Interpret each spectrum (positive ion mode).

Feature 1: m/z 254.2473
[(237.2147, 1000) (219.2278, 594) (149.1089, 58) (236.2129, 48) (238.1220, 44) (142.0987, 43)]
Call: Composition C16H32NO+; not identified further. This scan alone may not settle the call. Some main peaks are unassigned, so the spectrum may be mixed. Retention 1657 s.

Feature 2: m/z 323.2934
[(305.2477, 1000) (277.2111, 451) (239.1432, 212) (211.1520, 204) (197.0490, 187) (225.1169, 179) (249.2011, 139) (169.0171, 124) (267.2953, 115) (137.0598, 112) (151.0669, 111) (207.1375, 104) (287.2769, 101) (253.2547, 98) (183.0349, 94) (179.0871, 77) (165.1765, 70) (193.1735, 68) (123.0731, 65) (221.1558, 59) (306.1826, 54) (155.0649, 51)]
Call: Tentative composition C21H39O2+. This scan alone may not settle the call. Some main peaks are unassigned, so the spectrum may be mixed. Retention 1658 s.

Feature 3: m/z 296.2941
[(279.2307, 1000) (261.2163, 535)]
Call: Composition C19H38NO+; not identified further. This scan alone may not settle the call. Some main peaks are unassigned, so the spectrum may be mixed. Retention 1639 s.

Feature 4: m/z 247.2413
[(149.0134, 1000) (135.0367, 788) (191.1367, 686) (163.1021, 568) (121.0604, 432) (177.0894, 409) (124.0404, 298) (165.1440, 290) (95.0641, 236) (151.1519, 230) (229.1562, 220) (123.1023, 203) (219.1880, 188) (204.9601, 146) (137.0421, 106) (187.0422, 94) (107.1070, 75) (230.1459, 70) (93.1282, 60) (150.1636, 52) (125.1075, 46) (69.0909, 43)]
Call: Composition C18H31+; not identified further. This scan alone may not settle the call. Some main peaks are unassigned, so the spectrum may be mixed. Retention 1659 s.

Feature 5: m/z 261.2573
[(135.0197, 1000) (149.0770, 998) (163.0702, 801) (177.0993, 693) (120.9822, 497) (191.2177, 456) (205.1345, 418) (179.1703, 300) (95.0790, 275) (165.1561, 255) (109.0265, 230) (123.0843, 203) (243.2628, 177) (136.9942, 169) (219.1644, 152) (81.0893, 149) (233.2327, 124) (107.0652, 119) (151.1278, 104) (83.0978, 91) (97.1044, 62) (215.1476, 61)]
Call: Composition C19H33+; not identified further. This scan alone may not settle the call. Some main peaks are unassigned, so the spectrum may be mixed. Retention 1645 s.

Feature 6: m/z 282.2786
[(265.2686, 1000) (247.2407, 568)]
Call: Tentative composition C18H36NO+. Some main peaks are unassigned, so the spectrum may be mixed. Retention 1640 s.

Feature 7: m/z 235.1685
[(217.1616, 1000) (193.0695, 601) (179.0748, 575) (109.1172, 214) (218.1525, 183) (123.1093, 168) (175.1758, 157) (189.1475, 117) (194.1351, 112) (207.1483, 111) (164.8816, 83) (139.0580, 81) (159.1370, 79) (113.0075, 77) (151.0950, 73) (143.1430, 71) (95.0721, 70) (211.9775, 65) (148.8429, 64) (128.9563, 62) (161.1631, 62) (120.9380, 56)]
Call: Tentative composition C15H23O2+. Retention 1667 s.

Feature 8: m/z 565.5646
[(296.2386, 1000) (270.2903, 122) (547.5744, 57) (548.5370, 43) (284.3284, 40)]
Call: Tentative composition C36H73N2O2+. This scan alone may not settle the call. Retention 1664 s.

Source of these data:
Source: Homo sapiens
Acquired on: LTQ Orbitrap Velos
Treatment: MERS-CoV delta16 mutant infection
Method: lipidomics, positive mode
Material: Calu-3 2B4 cells
Time: 7 hours
Title: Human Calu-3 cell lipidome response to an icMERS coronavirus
